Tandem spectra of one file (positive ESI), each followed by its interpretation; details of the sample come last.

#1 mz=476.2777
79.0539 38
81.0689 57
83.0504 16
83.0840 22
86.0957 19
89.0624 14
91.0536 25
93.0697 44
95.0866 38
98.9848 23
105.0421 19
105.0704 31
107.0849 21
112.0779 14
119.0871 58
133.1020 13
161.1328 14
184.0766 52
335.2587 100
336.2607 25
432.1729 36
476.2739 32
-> Composition C23H43NO7P+; not identified further. Likely class: Glycerophospholipids. This scan alone may not settle the call. Confidence 0.95. tR 211 s.
Assigned peaks: m/z 79.0539 C6H7+; m/z 81.0689 C6H9+; m/z 86.0957 C5H12N+; m/z 91.0536 C7H7+; m/z 93.0697 C7H9+; m/z 98.9848 H4O4P+; m/z 105.0704 C8H9+; m/z 107.0849 C8H11+; m/z 133.1020 C10H13+; m/z 161.1328 C12H17+; m/z 184.0766 C12H10NO+; m/z 335.2587 C21H35O3+; m/z 476.2739 C23H43NO7P+ (precursor)

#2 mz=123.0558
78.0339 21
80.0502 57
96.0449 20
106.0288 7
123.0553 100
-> Likely Nicotinamide, NC(=O)c1cccnc1 (C6H6N2O, [M+H]+). Likely class: Pyridines and derivatives. Confidence 0.89. tR 231 s.
Assigned peaks: m/z 78.0339 C5H4N+ (CH3NO lost); m/z 80.0502 C5H6N+ (HNCO lost); m/z 96.0449 C5H6NO+ (HCN lost); m/z 106.0288 C6H4NO+ (NH3 lost); m/z 123.0553 C6H7N2O+ (precursor)
Candidates for C6H6N2O [M+H]+, with the chance of each: Nicotinamide, NC(=O)c1cccnc1: 0.89; something else: 0.11

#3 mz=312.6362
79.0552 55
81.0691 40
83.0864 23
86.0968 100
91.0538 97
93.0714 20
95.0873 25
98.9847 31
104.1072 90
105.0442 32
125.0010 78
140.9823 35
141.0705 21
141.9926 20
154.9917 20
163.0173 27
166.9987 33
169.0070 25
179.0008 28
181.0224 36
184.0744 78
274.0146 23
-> Low-mass fragments fit 105.0442 C6H5N2+, 104.1072 C5H14NO+, 91.0538 C7H7+, 86.0968 C5H12N+. tR 228 s.

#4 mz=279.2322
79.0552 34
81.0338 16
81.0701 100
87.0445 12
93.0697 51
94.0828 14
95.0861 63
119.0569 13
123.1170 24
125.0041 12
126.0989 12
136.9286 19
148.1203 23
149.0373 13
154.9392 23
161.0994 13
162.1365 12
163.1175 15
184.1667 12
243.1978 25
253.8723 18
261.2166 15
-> Low-mass fragments fit 123.1170 C9H15+, 95.0861 C7H11+, 93.0697 C7H9+, 87.0445 C4H7O2+, 81.0701 C6H9+, 81.0338 C5H5O+. tR 240 s.

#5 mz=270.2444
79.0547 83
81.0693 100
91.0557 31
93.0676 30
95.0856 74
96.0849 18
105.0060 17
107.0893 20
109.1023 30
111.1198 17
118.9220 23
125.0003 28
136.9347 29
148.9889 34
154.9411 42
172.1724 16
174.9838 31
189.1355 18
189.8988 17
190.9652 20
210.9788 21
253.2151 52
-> Composition C16H32NO2+; not identified further. Some main peaks are unassigned, so the spectrum may be mixed. tR 219 s.

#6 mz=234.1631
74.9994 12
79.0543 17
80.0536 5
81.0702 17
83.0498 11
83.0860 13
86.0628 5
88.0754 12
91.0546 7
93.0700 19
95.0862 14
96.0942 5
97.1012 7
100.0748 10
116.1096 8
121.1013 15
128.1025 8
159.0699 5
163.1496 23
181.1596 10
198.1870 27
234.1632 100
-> Tentative composition C12H25ClNO+. This scan alone may not settle the call. tR 213 s.

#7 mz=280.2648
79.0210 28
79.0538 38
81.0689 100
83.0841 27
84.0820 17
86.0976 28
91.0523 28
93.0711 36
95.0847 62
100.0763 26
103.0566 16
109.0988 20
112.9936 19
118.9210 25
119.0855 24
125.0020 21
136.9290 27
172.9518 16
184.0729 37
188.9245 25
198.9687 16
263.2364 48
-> Precursor loses NH3 to 263.2364. Low-mass fragments fit 100.0763 C5H10NO+, 79.0538 C6H7+. tR 224 s.

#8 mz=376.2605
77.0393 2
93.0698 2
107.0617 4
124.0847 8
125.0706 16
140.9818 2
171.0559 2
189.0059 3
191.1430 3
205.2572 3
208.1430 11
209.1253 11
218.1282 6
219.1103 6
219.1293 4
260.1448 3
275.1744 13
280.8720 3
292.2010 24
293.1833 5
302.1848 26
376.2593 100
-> Ion C21H34N3O3+, likely [M+H]+ of C21H33N3O3; structure open. tR 234 s.

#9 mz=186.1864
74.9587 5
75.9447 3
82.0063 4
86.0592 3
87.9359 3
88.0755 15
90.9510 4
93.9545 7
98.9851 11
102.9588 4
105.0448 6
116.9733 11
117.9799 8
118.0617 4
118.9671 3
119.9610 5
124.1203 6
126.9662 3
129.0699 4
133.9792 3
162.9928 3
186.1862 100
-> Tentative composition C11H24NO+. tR 211 s.

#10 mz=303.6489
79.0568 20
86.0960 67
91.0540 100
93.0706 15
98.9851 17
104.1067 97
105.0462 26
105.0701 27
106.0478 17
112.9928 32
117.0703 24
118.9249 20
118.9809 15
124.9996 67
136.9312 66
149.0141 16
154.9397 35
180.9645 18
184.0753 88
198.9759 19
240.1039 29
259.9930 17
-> Low-mass fragments fit 91.0540 C7H7+, 86.0960 C5H12N+. tR 227 s.

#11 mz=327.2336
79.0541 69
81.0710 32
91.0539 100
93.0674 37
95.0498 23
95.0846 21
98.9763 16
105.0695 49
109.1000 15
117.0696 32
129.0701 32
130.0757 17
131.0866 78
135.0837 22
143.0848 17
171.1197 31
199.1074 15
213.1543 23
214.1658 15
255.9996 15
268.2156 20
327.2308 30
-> Composition C22H31O2+; not identified further. tR 248 s.

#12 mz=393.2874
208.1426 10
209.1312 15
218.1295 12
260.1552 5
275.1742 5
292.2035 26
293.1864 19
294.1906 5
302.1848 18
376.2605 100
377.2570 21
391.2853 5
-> [M+NH4]+ of C21H33N3O3; best candidate, uncertain: CC(C)(C)C(=O)Nc1cc(NC(=O)C(C)(C)C)cc(NC(=O)C(C)(C)C)c1. Likely class: Benzene and substituted derivatives. Confidence 0.62. tR 241 s.
Assigned peaks: m/z 218.1295 C12H16N3O+; m/z 292.2035 C18H28O3+•; m/z 293.1864 C16H25N2O3+; m/z 376.2605 C21H34N3O3+ (NH3 lost)
Candidates for C21H33N3O3 [M+NH4]+, with the chance of each: CC(C)(C)C(=O)Nc1cc(NC(=O)C(C)(C)C)cc(NC(=O)C(C)(C)C)c1: 0.62; N-[3,5-bis(2-methylbutanoylamino)phenyl]-2-methylbutanamide, CCC(C)C(=O)Nc1cc(NC(=O)C(C)CC)cc(NC(=O)C(C)CC)c1: 0.05; something else: 0.33

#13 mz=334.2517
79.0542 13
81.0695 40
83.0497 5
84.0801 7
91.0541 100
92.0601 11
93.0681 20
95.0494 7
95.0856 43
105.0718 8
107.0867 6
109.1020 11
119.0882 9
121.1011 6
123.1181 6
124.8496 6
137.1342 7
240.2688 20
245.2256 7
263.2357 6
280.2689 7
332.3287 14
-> Low-mass fragments fit 121.1011 C9H13+, 95.0856 C7H11+, 95.0494 C6H7O+, 91.0541 C7H7+, 83.0497 C5H7O+, 81.0695 C6H9+, 79.0542 C6H7+. tR 241 s.

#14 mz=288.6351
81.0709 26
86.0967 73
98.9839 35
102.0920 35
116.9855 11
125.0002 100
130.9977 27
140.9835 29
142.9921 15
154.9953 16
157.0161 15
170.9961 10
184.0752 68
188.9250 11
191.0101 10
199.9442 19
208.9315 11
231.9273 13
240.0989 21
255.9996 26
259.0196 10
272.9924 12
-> Low-mass fragments fit 86.0967 C5H12N+. tR 220 s.

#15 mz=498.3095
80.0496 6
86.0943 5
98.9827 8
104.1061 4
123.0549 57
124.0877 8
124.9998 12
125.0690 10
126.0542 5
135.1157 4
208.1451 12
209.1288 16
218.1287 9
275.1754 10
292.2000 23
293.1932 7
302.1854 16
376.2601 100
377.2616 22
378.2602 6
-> Tentative composition C26H44NO8+. This spectrum alone may not be enough to confirm it. Some main peaks are unassigned, so the spectrum may be mixed. tR 207 s.

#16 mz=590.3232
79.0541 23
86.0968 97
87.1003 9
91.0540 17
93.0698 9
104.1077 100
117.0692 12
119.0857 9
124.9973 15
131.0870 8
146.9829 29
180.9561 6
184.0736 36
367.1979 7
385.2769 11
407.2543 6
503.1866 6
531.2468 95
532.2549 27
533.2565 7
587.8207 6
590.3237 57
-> Tentatively the lipid LPC 22:6 (C30H50NO7P, [M+Na]+). Confidence 0.66. tR 227 s.
Assigned peaks: m/z 79.0541 C6H7+; m/z 86.0968 C5H12N+; m/z 91.0540 C7H7+; m/z 93.0698 C7H9+; m/z 104.1077 C5H14NO+; m/z 117.0692 C9H9+; m/z 119.0857 C9H11+; m/z 385.2769 C28H35N+•; m/z 531.2468 C27H41NaO7P+ (C3H9N lost); m/z 532.2549 C27H42NaO7P+•; m/z 590.3237 C30H50NNaO7P+ (precursor)

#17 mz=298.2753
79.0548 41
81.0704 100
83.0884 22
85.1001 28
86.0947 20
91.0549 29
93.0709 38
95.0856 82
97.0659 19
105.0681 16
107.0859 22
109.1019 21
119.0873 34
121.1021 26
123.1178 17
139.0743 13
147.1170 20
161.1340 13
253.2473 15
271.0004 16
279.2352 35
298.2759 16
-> Composition C18H36NO2+; not identified further. tR 241 s.

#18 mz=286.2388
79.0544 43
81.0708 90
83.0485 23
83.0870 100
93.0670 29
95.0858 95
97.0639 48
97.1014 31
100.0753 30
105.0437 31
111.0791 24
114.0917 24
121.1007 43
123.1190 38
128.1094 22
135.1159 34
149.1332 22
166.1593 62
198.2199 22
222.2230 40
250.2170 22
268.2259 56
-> Ion C16H32NO3+, likely [M+H]+ of C16H31NO3; structure open. tR 200 s.

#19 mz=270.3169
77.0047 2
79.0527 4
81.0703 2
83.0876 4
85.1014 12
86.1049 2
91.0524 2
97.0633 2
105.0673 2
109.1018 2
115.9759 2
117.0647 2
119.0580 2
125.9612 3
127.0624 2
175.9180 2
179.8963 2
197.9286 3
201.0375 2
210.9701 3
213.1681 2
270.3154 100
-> Composition C18H40N+; not identified further. tR 241 s.

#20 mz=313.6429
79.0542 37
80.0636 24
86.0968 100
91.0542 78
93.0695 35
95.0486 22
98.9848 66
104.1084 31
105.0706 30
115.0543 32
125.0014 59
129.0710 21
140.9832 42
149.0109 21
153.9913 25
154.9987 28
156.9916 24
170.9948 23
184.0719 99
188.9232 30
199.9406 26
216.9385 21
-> Low-mass fragments fit 93.0695 C7H9+, 91.0542 C7H7+, 86.0968 C5H12N+, 79.0542 C6H7+. tR 239 s.

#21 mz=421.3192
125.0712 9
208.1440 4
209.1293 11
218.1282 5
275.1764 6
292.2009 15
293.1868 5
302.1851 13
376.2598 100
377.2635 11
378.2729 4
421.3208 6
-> Precursor loses C2H7N to 376.2598. Low-mass fragments fit 125.0712 C6H9N2O+. Formula candidates: C23H41N4O3+ (score 0.39, explains 52%). tR 208 s.

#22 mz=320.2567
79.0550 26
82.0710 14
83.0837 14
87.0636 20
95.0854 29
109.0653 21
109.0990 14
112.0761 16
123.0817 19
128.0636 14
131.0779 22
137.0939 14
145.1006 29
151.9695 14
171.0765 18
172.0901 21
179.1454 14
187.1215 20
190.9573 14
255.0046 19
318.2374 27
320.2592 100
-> Low-mass fragments fit 112.0761 C6H10NO+, 109.0653 C7H9O+, 95.0854 C7H11+. tR 245 s.

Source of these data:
Acquired on: maXis
Study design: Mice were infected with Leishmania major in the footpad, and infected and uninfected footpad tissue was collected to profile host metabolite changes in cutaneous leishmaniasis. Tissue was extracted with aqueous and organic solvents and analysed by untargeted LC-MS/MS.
Preparation in this study: Tissue homogenized with a bead in 50% methanol (aqueous), then 3:1 dichloromethane:methanol (organic). Kinetex C8 column, water/acetonitrile with 0.1% formic acid, maXis Impact HD QTOF, positive mode, data-dependent MS/MS.
Method: aqueous extract
Run type: pooled QC
Dataset: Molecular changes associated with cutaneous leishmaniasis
